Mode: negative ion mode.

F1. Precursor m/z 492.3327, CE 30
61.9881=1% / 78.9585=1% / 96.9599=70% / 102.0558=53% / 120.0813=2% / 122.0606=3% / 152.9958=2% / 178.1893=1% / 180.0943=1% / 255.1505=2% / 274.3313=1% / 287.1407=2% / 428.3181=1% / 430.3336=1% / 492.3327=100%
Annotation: Ion formula probably C28H46NO6-. RT 12.0 min.

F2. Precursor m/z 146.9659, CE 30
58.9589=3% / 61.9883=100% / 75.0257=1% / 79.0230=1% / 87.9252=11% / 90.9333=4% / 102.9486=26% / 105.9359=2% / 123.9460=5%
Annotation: Reads as inorganic or metal-containing ion. This scan alone may not settle the call. RT 12.2 min.

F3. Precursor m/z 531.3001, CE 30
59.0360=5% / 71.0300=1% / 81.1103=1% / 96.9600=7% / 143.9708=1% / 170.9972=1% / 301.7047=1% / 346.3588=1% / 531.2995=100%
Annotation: [M-H]- of C27H48O8S; a weak lead is 5b-Cyprinol sulfate, CC(CCCC(CO)COS(=O)(=O)O)C1CCC2C3C(O)CC4CC(O)CCC4(C)C3CC(O)C12C or something close to it. Class: Steroids and steroid derivatives. RT 11.8 min.
Possible structures for C27H48O8S [M-H]- (probability): 23% 5b-Cyprinol sulfate, CC(CCCC(CO)COS(=O)(=O)O)C1CCC2C3C(O)CC4CC(O)CCC4(C)C3CC(O)C12C; 6% CC(C)C(O)CCC(C)C1CC(OS(=O)(=O)O)C2C3CC(O)C4(O)CC(O)CCC4(C)C3CCC12C; 5% CC(CCCC(CO)CO)C1CCC2C3C(O)CC4CC(OS(=O)(=O)O)CCC4(C)C3CC(O)C12C; 66% none of these
Peaks: 531.2995 C27H47O8S- (precursor); 170.9972 C3H7O6S-; 143.9708 C4O6-•; 96.9600 HO4S-

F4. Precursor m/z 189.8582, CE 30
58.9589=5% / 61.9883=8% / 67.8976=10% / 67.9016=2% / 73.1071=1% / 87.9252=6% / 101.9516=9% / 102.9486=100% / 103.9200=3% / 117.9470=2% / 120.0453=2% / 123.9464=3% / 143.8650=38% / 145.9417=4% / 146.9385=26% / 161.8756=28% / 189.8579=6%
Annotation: Reads as inorganic or metal-containing ion. RT 12.2 min.

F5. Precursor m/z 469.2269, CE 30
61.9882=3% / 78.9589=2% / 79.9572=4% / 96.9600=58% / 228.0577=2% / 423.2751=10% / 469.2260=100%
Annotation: C24H37O7S-; most likely C24H38O7S as [M-H]-. No structure assigned. The spectrum may be mixed. RT 11.7 min.
Peaks: 469.2260 C24H37O7S- (precursor); 96.9600 HO4S-

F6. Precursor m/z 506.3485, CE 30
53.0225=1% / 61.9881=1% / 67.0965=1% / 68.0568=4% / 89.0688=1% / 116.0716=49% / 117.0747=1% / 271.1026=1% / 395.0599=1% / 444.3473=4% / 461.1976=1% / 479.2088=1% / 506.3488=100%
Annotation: C29H48NO6-; most likely C29H49NO6 as [M-H]-. No structure assigned. RT 12.2 min.
Possible structures for C29H49NO6 [M-H]- (probability): 13% Val-CA, CC(C)C(NC(=O)CCC(C)C1CCC2C3C(O)CC4CC(O)CCC4(C)C3CC(O)C12C)C(=O)O; 3% CC(CCC(=O)NCCCCC(=O)O)C1CCC2C3C(O)CC4CC(O)CCC4(C)C3CC(O)C12C (in silico); 84% none of these
Peaks: 506.3488 C29H48NO6- (precursor); 444.3473 C28H46NO3- (CH2O3 lost); 116.0716 C5H10NO2-

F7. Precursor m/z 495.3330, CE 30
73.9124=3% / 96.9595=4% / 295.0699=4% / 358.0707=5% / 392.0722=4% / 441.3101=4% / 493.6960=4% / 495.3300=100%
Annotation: Ion formula probably C28H47O7-. This scan alone may not settle the call. RT 11.9 min.

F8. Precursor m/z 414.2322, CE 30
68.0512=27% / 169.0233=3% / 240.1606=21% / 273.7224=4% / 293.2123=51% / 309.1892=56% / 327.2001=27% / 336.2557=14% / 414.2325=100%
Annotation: Candidate ion formulas, none certain: C21H36NO5S-, score 0.80. If right, neutral C21H37NO5S, [M-H]-. If C21H36NO5S-: main product ions: 327.2001 C18H31O3S-, 309.1892 C18H29O2S-, 293.2123 C18H29O3-, 240.1606 C13H22NO3-, 68.0512 C4H6N-. RT 11.7 min.

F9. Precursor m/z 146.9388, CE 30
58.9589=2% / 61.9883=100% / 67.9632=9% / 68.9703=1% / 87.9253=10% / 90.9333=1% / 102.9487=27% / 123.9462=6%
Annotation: Reads as inorganic or metal-containing ion. The spectrum may be mixed. RT 11.7 min.

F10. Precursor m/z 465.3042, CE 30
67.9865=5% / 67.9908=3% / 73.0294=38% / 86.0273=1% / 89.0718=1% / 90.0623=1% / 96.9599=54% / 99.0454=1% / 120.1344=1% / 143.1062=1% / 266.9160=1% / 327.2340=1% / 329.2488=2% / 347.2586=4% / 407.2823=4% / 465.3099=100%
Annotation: Candidate ion formulas, none certain: C27H45O4S-, score 0.45. The spectrum may be mixed. RT 12.1 min.

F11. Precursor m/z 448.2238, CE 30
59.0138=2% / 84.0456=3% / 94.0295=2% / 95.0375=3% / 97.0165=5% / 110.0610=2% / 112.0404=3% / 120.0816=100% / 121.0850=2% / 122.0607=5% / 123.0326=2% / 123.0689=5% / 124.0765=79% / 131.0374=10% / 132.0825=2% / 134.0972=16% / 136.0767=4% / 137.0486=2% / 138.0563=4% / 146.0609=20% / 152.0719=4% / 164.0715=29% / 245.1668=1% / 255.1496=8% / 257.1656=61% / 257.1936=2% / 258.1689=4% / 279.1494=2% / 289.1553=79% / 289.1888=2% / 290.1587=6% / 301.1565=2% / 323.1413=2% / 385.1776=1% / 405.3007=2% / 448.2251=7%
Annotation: Ion formula probably C26H30N3O4-. This ion alone may not settle the call. RT 12.0 min.
Peaks: 448.2251 C26H30N3O4- (precursor); 289.1553 C16H21N2O3-; 257.1656 C16H21N2O-; 255.1496 C16H19N2O-; 164.0715 C9H10NO2-; 152.0719 C8H10NO2-; 146.0609 C9H8NO-; 134.0972 C9H12N-; 131.0374 C8H5NO-•; 124.0765 C7H10NO-; 122.0607 C7H8NO-; 120.0816 C8H10N-

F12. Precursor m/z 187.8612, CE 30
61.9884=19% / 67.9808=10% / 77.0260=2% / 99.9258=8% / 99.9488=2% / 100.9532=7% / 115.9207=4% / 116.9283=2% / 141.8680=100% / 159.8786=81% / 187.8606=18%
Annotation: Reads as inorganic or metal-containing ion. RT 11.7 min.

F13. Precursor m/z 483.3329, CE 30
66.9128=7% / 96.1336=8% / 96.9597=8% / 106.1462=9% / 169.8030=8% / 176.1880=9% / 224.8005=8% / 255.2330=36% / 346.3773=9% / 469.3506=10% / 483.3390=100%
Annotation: Candidate ion formulas, none certain: C27H47O7-, score 0.34. RT 11.9 min.

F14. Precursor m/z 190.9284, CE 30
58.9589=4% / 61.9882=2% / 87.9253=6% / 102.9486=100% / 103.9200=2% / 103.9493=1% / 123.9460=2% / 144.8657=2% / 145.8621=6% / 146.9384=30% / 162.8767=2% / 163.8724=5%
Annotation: Reads as inorganic or metal-containing ion. RT 12.0 min.

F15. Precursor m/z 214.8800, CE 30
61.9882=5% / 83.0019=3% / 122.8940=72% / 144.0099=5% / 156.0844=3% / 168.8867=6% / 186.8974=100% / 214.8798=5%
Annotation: Reads as inorganic or metal-containing ion. RT 11.9 min.

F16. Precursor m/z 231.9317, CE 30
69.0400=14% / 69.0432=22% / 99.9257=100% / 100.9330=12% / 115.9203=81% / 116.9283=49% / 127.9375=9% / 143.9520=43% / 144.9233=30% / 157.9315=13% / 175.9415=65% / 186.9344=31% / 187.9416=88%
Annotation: Reads as inorganic or metal-containing ion. RT 11.9 min.

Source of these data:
Mass spectrometer: Thermo Scientific Q Exactive Plus
Accession: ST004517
